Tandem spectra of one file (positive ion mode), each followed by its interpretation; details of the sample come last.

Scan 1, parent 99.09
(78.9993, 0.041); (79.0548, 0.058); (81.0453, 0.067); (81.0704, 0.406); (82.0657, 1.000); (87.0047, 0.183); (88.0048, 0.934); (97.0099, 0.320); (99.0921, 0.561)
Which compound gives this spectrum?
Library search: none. No formula scored well. RT 8.4 min.

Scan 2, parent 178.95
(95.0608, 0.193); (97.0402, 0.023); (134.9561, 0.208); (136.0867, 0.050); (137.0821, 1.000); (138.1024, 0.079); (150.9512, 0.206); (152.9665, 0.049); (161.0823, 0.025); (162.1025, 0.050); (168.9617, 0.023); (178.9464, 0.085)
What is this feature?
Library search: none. No formula scored well. RT 8.4 min.

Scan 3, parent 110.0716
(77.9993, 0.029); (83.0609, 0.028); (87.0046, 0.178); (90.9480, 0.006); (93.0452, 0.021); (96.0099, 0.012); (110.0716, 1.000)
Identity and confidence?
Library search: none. No formula scored well. Low-mass fragments fit 83.0609 C4H7N2+. RT 8.4 min.

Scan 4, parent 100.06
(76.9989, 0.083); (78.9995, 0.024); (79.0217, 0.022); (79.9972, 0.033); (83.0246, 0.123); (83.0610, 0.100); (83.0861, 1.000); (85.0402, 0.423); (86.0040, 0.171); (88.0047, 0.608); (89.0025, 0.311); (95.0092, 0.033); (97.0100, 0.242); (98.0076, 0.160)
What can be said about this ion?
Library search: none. No formula scored well. RT 8.4 min.

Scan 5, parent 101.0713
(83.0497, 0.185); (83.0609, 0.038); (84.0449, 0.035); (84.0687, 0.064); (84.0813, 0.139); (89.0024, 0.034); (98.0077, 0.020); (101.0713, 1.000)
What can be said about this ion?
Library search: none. No formula scored well. Low-mass fragments fit 84.0449 C4H6NO+, 83.0609 C4H7N2+. Possible markers: 84.0449 (glutamate or glutamine fragment). RT 8.4 min.

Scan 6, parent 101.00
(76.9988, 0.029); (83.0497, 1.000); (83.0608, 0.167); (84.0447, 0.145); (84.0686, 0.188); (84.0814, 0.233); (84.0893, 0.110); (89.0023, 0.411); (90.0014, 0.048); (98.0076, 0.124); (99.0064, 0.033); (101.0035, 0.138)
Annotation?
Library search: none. No formula scored well. RT 8.4 min.

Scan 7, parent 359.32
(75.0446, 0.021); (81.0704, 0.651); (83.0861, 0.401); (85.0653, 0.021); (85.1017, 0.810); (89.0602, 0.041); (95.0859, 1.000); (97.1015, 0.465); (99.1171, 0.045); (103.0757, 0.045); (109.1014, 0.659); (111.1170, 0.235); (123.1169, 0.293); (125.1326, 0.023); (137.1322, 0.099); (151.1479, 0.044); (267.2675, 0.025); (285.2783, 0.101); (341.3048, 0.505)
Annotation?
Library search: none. No formula scored well. Low-mass fragments fit 137.1322 C10H17+, 123.1169 C9H15+, 111.1170 C8H15+, 109.1014 C8H13+, 97.1015 C7H13+, 95.0859 C7H11+, 85.1017 C6H13+, 83.0861 C6H11+, 81.0704 C6H9+. RT 8.5 min.

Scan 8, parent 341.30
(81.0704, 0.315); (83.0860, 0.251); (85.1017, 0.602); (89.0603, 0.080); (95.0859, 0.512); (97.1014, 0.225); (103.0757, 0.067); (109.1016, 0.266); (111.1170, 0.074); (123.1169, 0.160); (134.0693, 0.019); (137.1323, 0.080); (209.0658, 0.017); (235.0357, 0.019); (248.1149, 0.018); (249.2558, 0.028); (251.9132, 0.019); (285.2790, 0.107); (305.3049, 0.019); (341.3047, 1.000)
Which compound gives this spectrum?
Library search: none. No formula scored well. Low-mass fragments fit 137.1323 C10H17+, 123.1169 C9H15+, 111.1170 C8H15+, 109.1016 C8H13+, 103.0757 C5H11O2+, 97.1014 C7H13+, 95.0859 C7H11+, 89.0603 C4H9O2+, 85.1017 C6H13+, 83.0860 C6H11+, 81.0704 C6H9+. RT 8.5 min.

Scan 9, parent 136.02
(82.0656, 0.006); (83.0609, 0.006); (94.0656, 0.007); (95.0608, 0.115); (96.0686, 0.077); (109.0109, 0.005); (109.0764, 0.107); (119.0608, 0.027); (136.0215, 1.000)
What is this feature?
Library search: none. No formula scored well. RT 8.5 min.

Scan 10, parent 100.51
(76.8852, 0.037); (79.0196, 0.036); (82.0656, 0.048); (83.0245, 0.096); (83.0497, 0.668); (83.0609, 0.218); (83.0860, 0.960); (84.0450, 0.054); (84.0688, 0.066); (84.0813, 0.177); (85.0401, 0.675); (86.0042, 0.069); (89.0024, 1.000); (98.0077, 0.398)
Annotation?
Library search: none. No formula scored well. RT 8.5 min.

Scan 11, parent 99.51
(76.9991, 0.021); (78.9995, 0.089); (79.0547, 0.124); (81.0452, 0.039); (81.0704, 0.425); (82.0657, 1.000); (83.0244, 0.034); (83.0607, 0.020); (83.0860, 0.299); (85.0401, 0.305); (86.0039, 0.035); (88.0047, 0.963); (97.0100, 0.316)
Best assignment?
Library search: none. No formula scored well. RT 8.5 min.

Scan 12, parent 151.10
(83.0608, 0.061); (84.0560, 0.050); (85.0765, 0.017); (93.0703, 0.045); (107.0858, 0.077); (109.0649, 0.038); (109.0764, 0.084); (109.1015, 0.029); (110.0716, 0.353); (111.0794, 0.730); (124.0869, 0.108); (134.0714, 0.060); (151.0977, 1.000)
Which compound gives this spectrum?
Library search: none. No formula scored well. Low-mass fragments fit 109.0764 C6H9N2+, 107.0858 C8H11+, 93.0703 C7H9+, 83.0608 C4H7N2+. RT 8.5 min.

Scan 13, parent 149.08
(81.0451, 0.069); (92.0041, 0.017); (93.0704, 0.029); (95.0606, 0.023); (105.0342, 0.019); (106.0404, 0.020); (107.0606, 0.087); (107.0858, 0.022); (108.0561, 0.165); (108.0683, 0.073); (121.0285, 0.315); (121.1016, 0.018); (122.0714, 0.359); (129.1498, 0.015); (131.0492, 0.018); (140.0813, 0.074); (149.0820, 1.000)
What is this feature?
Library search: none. No formula scored well. Low-mass fragments fit 95.0606 C5H7N2+, 81.0451 C4H5N2+. RT 8.5 min.

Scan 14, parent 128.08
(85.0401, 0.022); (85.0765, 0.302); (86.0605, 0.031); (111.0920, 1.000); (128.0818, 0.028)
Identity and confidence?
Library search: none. No formula scored well. RT 8.5 min.

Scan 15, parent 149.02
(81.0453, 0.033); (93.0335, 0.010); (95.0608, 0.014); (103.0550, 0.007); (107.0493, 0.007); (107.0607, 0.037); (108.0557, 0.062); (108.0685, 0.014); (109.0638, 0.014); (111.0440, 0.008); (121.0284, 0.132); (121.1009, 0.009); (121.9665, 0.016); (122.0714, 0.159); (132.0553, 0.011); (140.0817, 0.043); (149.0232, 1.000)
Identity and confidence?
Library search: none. No formula scored well. RT 8.5 min.

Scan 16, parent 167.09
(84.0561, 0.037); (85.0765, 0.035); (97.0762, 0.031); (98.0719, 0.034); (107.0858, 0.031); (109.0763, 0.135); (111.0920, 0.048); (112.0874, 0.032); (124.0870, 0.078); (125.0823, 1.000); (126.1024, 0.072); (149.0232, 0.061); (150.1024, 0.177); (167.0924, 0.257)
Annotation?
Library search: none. No formula scored well. RT 8.5 min.

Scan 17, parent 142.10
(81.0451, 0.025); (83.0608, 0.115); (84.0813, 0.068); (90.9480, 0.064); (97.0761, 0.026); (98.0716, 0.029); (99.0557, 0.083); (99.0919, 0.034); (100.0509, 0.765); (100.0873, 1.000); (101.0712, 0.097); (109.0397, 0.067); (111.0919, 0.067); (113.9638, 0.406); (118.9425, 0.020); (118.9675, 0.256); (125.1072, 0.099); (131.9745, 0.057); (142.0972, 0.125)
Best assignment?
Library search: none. No formula scored well. RT 8.6 min.

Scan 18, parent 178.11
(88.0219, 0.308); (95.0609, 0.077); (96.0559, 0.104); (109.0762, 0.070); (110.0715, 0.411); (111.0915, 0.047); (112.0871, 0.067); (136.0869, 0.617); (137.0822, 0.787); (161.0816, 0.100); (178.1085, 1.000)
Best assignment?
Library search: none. No formula scored well. Low-mass fragments fit 111.0915 C6H11N2+, 109.0762 C6H9N2+, 95.0609 C5H7N2+. RT 8.6 min.

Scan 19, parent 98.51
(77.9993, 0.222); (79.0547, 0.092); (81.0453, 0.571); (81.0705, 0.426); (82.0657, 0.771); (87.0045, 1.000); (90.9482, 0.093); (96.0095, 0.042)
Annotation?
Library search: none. No formula scored well. RT 8.6 min.

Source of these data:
MS platform: Q Exactive
Study design: A mixture of 137 standard compounds at equimolar concentration was serially diluted tenfold from 10 uM to 100 pM to build a calibration curve. Each dilution series was injected three times on different days under identical conditions.
Method: Q Exactive
Dose: 10 uM
Material: mixture of 137 standard compounds
Run type: standard
Study: 137 Standarts QE No Background
Tags: Calibration Curve, 137 Standards
